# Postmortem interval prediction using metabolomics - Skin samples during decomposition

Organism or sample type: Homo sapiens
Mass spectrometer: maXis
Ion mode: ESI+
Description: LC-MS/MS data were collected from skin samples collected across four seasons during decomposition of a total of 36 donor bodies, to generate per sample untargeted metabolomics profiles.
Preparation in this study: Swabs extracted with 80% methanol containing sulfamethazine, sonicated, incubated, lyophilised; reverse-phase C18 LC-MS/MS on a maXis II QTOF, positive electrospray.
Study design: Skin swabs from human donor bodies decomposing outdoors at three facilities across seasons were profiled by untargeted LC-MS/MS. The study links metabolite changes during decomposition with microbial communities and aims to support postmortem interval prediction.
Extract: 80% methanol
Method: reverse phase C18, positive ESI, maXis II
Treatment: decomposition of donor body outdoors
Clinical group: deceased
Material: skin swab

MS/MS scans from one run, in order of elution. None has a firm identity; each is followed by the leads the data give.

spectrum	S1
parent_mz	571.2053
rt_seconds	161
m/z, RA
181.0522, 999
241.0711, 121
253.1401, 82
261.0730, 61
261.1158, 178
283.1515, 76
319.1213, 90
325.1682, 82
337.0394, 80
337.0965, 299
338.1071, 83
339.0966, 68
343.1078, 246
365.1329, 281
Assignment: Best ion formula, uncertain: C26H35O14+. This scan alone may not settle the call. Some main peaks are unassigned, so the spectrum may be mixed.

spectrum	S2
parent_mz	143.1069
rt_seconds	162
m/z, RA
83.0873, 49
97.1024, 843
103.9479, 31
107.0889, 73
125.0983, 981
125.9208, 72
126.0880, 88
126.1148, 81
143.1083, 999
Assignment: Ion formula C8H15O2+; adduct and structure open. This scan alone may not settle the call.

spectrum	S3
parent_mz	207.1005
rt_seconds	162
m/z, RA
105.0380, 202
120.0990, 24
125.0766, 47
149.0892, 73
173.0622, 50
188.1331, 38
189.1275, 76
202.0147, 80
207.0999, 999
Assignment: Best ion formula, uncertain: C10H16NaO3+. This scan alone may not settle the call.

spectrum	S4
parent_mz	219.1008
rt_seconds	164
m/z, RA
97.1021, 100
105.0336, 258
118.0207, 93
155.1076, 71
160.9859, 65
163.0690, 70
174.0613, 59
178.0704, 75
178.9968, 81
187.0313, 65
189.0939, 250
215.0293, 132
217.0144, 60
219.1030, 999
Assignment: Best ion formula, uncertain: C13H15O3+. This scan alone may not settle the call.

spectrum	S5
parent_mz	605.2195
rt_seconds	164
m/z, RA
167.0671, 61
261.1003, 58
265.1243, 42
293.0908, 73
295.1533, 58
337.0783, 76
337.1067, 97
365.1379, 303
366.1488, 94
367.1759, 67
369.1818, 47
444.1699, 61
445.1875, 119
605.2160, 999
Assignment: Tentatively Lyoniresinol 9'-glucoside, COc1cc(C2c3c(cc(OC)c(O)c3OC)CC(CO)C2COC2OC(CO)C(O)C(O)C2O)cc(OC)c1O or a related isomer (C28H38O13, [M+Na]+). This scan alone may not settle the call. Estimated probability 0.52.
Assigned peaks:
167.0671 C7H12NaO3+
265.1243 C18H17O2+
337.0783 C12H17O11+
337.1067 C18H18NaO5+
365.1379 C20H22NaO5+
369.1818 C26H25O2+
605.2160 C28H38NaO13+ (precursor)
Chance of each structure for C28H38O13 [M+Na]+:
52% Lyoniresinol 9'-glucoside, COc1cc(C2c3c(cc(OC)c(O)c3OC)CC(CO)C2COC2OC(CO)C(O)C(O)C2O)cc(OC)c1O
48% none of these

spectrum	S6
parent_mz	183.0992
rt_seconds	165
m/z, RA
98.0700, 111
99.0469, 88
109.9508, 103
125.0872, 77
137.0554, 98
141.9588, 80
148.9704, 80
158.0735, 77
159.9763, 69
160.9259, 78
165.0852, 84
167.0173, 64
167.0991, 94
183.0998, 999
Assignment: Best ion formula, uncertain: C10H15O3+. This scan alone may not settle the call.

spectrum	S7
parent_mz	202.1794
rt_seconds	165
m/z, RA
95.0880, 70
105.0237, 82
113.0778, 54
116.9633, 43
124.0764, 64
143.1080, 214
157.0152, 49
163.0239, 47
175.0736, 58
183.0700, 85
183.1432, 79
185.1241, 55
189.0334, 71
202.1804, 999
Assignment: Ion formula C11H24NO2+; adduct and structure open. This scan alone may not settle the call.

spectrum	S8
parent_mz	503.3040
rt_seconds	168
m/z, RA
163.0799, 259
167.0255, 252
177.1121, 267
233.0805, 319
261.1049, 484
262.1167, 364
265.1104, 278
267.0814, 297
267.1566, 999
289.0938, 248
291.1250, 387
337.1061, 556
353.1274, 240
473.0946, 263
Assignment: Ion formula C22H47O12+; adduct and structure open. This scan alone may not settle the call. Some main peaks are unassigned, so the spectrum may be mixed.
